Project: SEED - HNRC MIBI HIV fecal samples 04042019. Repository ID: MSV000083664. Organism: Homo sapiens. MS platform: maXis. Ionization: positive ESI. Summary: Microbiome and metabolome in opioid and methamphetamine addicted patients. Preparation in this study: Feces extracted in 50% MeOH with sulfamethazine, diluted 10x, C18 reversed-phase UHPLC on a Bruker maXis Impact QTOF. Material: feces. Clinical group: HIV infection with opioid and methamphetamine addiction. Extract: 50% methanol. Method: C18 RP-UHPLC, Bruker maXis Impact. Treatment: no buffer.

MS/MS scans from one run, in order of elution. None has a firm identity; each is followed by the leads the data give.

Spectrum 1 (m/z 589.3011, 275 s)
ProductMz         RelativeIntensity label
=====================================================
299.1377          36
300.1392          5
301.1544          5
333.1819          5                 C23H25O2+
346.1888          8                 C22H24N3O+
348.2060          18
349.2121          4
392.1946          8
405.2050          5
406.2115          14
421.2368          16
447.2165          6
463.2093          4                 C28H31O6+
464.2176          74
465.2232          62                C28H33O6+
466.2323          100
467.2368          28
589.3030          22                C33H41N4O6+ (precursor)
Identity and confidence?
Likely formula C33H40N4O6 ([M+H]+, ion C33H41N4O6+). Class: Tetrapyrroles and derivatives. Estimated probability 0.86.
Ranked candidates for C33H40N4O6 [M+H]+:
CC=C1C(=CC2=NC(=Cc3[nH]c(CC4NC(=O)C(CC)=C4C)c(C)c3CCC(=O)O)C(CCC(=O)O)=C2C)NC(=O)C1C (in silico): 13%
none of these: 87%

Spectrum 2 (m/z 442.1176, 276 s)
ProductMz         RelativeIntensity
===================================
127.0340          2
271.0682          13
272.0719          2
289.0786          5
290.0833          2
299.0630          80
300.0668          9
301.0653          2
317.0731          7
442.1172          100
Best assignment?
Likely Dolutegravir, CC1CCOC2Cn3cc(C(=O)NCc4ccc(F)cc4F)c(=O)c(O)c3C(=O)N12 (C20H19F2N3O5, [M+Na]+). Class: Pyridines and derivatives. Estimated probability 0.87.
Ranked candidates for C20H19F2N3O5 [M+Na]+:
Dolutegravir, CC1CCOC2Cn3cc(C(=O)NCc4ccc(F)cc4F)c(=O)c(O)c3C(=O)N12: 87%
none of these: 13%

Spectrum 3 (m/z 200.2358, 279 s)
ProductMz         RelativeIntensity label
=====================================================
116.1415          29                C7H18N+ (C6H12 lost)
117.1460          4
200.2359          100               C13H30N+ (precursor)
Which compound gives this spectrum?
Composition C13H30N+; not identified further. Class: Organonitrogen compounds. Estimated probability 1.00.

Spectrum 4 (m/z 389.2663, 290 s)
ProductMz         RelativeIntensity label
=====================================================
133.0996          25                C10H13+
145.0989          28                C11H13+
157.0987          30                C12H13+
159.1149          23                C12H15+
183.1139          20                C14H15+
185.1307          22                C14H17+
197.1302          31                C15H17+
199.1460          21                C15H19+
209.1300          25                C16H17+
211.1452          23                C16H19+
225.1613          21                C17H21+
227.1398          29                C16H19O+
235.1451          21
245.1508          23                C16H21O2+
317.2231          36                C24H29+ (H8O4 lost)
335.2345          85                C24H31O+ (3 H2O lost)
353.2449          100               C24H33O2+ (2 H2O lost)
371.2551          31                C24H35O3+ (H2O lost)
Best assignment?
Likely 7-Ketodeoxycholic acid, CC(CCC(=O)O)C1CCC2C3C(=O)CC4CC(O)CCC4(C)C3CC(O)C12C (C24H38O5, [M+H-H2O]+). Class: Steroids and steroid derivatives. Estimated probability 0.74.
Ranked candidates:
7-Ketodeoxycholic acid, CC(CCC(=O)O)C1CCC2C3C(=O)CC4CC(O)CCC4(C)C3CC(O)C12C as [M+H-H2O]+: 74%
9(11),(5beta)-Cholenic acid-3alpha-ol-12-one, CC(CCC(=O)O)C1CCC2C3CCC4CC(O)CCC4(C)C3=CC(=O)C12C as [M+H]+: 4%
none of these: 22%

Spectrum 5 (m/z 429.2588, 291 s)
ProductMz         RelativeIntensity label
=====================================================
93.0684           1                 C7H9+
133.0972          1
143.0845          1                 C11H11+
155.0860          1
157.0977          1
159.1151          1                 C12H15+
227.1448          1
235.1424          1
335.2365          2                 C24H31O+ (H7NaO4 lost)
336.2361          1
353.2440          3
354.2484          2
355.2544          1
371.2504          1                 C22H36NaO3+ (C2H2O2 lost)
399.7320          1
409.2025          3
427.2423          7
429.2577          100               C24H38NaO5+ (precursor)
Best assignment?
Composition C24H38NaO5+; not identified further. Class: Steroids and steroid derivatives. Estimated probability 1.00.

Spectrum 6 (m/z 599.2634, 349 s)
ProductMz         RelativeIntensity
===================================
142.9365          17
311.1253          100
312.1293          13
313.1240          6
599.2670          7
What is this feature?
Ion formula probably C34H37N4O6+. What was isolated is the M+2 isotope of that ion. Estimated probability 0.65.

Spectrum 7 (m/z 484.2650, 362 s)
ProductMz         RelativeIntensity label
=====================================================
155.0083          6                 C3H8O5P+
173.0175          5
299.2580          26                C18H35O3+
300.2578          11
312.2575          6
405.2592          100
406.2621          25
What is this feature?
Probably LPS 15:0, C21H42NO9P, as [M+H]+. Estimated probability 0.84.

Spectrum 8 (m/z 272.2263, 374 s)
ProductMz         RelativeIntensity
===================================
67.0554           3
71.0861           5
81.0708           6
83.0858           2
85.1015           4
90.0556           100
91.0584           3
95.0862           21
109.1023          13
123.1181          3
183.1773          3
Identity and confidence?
No confident formula. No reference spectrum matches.

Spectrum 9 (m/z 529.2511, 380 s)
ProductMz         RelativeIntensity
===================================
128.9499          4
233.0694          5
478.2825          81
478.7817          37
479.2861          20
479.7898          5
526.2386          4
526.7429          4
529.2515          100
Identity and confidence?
Composition C24H43NaO9P+; not identified further. Another ion of the same compound would help confirm this. Some main peaks are unassigned, so the spectrum may be mixed.

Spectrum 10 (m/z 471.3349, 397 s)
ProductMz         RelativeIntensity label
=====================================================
89.0593           45
93.0695           8                 C7H9+
121.0643          100               C8H9O+
122.0678          10
133.0855          38
135.0805          6                 C9H11O+
147.0801          33                C10H11O+
149.0961          10                C10H13O+
163.1118          6                 C11H15O+
165.0908          52                C10H13O2+
166.0944          7
177.1197          9
209.1172          11                C12H17O3+
233.1906          96
234.1943          19
277.2172          49
278.2202          10
359.2076          9
Best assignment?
[M+H]+ of C26H46O7; best candidate, uncertain: CC(C)(C)CC(C)(C)c1ccc(OCCOCCOCCOCCOCCOCCO)cc1. A better scan would help confirm this. Estimated probability 0.52.
Ranked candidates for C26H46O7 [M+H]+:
CC(C)(C)CC(C)(C)c1ccc(OCCOCCOCCOCCOCCOCCO)cc1: 52%
none of these: 48%

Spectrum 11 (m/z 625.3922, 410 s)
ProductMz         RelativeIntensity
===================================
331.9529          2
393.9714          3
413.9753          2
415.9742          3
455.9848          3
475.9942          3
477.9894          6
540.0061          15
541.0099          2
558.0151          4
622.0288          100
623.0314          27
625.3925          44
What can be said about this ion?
Composition C32H58NaO10+; not identified further. Another ion of the same compound would help confirm this. Some main peaks are unassigned, so the spectrum may be mixed.

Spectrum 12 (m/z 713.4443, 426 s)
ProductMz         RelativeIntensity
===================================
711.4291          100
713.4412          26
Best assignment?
Ion formula probably C36H66NaO12+. Another ion of the same compound would help confirm this.

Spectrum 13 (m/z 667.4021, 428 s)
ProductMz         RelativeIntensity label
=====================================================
89.0573           2                 C4H9O2+
277.2162          1                 C18H29O2+
278.2172          1
664.4636          2
667.4033          100               C34H60NaO11+ (precursor)
Best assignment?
[M+Na]+ of C34H60O11; a weak lead is CCCCCCCCc1ccc(OCCOCCOCCOCCOCCOCCOCCOCCOCCOC(C)=O)cc1 or something close to it. Another ion of the same compound would help confirm this. Estimated probability 0.51.

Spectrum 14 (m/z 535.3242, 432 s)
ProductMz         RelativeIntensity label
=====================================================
128.9504          1
155.0649          1                 C6H12NaO3+
169.0485          1                 C8H9O4+
184.0680          1
199.0923          1                 C8H16NaO4+
343.2195          1                 C20H32NaO3+
496.2288          1
535.3239          100               C28H48NaO8+ (precursor)
What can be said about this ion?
Composition C28H48NaO8+; not identified further. A better scan would help confirm this. Estimated probability 0.93.

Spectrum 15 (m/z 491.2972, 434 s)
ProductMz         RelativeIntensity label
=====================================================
128.9500          2
142.0590          1
197.0799          1                 C10H13O4+
285.1300          2
379.1670          2                 C18H28NaO7+
474.3054          4
491.2983          100               C26H44NaO7+ (precursor)
Annotation?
Ion formula probably C26H44NaO7+. A better scan would help confirm this. Estimated probability 0.89.

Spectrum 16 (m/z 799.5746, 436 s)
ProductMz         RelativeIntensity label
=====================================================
245.1507          4
247.1708          2
337.2512          6                 C24H33O+
353.2469          3
355.2621          100               C24H35O2+
356.2664          29
357.2701          6
373.2725          13                C24H37O3+
374.2760          4
709.5208          4
710.5230          2
727.5272          8                 C48H71O5+ (H8O4 lost)
728.5324          6
745.5383          4                 C48H73O6+ (3 H2O lost)
746.5419          2
What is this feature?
[M+H]+ of C48H78O9; a weak lead is CC(CCC(=O)OC1CCC2(C)C(C1)CC(O)C1C2CC(O)C2(C)C(C(C)CCC(=O)O)CCC12)C1CCC2C3C(O)CC4CC(O)CCC4(C)C3CC(O)C12C or something close to it. Estimated probability 0.51.
Ranked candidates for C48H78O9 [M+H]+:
CC(CCC(=O)OC1CCC2(C)C(C1)CC(O)C1C2CC(O)C2(C)C(C(C)CCC(=O)O)CCC12)C1CCC2C3C(O)CC4CC(O)CCC4(C)C3CC(O)C12C: 26%
CC(CCC(=O)OC(=O)CCC(C)C1CCC2C3C(O)CC4CC(O)CCC4(C)C3CC(O)C12C)C1CCC2C3C(O)CC4CC(O)CCC4(C)C3CC(O)C12C: 26%
none of these: 48%

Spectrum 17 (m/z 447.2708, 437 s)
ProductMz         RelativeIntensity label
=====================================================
165.0889          6                 C10H13O2+
335.1468          2
447.2705          100               C24H40NaO6+ (precursor)
Annotation?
Likely formula C24H40O6 ([M+Na]+, ion C24H40NaO6+). A better scan would help confirm this. Estimated probability 0.88.

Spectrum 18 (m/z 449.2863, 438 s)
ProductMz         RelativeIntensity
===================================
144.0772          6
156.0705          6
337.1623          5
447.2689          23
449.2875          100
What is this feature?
Composition C24H42NaO6+; not identified further. Another ion of the same compound would help confirm this.

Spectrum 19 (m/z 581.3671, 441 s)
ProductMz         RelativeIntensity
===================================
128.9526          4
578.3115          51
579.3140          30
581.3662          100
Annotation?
Composition C30H54NaO9+; not identified further. Another ion of the same compound would help confirm this.

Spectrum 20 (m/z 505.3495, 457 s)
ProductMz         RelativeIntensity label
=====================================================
98.0330           2
111.0403          7                 C4H8NaO2+
125.0551          2                 C5H10NaO2+
127.0350          10                C4H8NaO3+
156.0733          5
171.0606          3                 C6H12NaO4+
186.0823          5
188.0626          4
199.0889          7
215.0894          4                 C10H15O5+
243.1206          3                 C12H19O5+
419.2330          3                 C22H36NaO6+ (C6H14 lost)
505.3504          100               C28H50NaO6+ (precursor)
What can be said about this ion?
Likely formula C28H50O6 ([M+Na]+, ion C28H50NaO6+). Estimated probability 0.72.

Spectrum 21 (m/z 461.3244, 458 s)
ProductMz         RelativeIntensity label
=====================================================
127.0308          3
128.9515          3
142.0575          6
171.0609          5                 C6H12NaO4+
281.0439          4
405.2596          15                C22H38NaO5+ (C4H8 lost)
406.2646          4
461.3231          100               C26H46NaO5+ (precursor)
Best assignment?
Likely formula C26H46O5 ([M+Na]+, ion C26H46NaO5+). Class: Benzene and substituted derivatives. A better scan would help confirm this. Estimated probability 0.82.

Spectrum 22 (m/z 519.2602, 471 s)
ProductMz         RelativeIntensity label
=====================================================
307.1096          12                C23H15O+
363.1706          7
364.1779          4
519.2619          100               C32H36N2NaO3+ (precursor)
Which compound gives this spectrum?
Ion formula probably C32H36N2NaO3+. Another ion of the same compound would help confirm this. Estimated probability 0.78.

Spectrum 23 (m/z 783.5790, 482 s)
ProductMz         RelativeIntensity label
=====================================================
245.1507          2
247.1676          3
337.2542          5                 C17H37O6+
355.2628          100               C24H35O2+
356.2657          27
357.2762          26                C24H37O2+
358.2816          5
373.2717          7                 C24H37O3+
374.2733          2
711.5341          3
712.5356          2
729.5453          4                 C48H73O5+ (3 H2O lost)
730.5521          2
Identity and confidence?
[M+H]+ of C48H78O8; a weak lead is CC(CCC(=O)O)C1CCC2C3C(O)CC4CC(OC(=O)CCC(C)C5CCC6C7C(O)CC8CC(O)CCC8(C)C7CC(O)C56C)CCC4(C)C3CCC12C or something close to it. Estimated probability 0.51.
Ranked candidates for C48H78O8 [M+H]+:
CC(CCC(=O)O)C1CCC2C3C(O)CC4CC(OC(=O)CCC(C)C5CCC6C7C(O)CC8CC(O)CCC8(C)C7CC(O)C56C)CCC4(C)C3CCC12C: 41%
CC(CCC(=O)OC1CCC2(C)C(C1)CC(O)C1C2CC(O)C2(C)C(C(C)CCC(=O)O)CCC12)C1CCC2C3CCC4CC(O)CCC4(C)C3CC(O)C12C: 12%
CC(CCC(=O)OC1CCC2(C)C(C1)CC(O)C1C2CC(O)C2(C)C(C(C)CCC(=O)O)CCC12)C1CCC2C3C(O)CC4CC(O)CCC4(C)C3CCC12C: 7%
none of these: 40%

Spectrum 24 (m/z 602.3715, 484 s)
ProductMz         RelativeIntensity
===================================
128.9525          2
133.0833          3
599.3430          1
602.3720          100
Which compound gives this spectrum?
Ion formula probably C27H56NO13+. A better scan would help confirm this.

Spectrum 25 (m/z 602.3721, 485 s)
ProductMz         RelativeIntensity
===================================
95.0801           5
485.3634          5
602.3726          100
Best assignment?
Ion formula probably C27H56NO13+. A better scan would help confirm this.
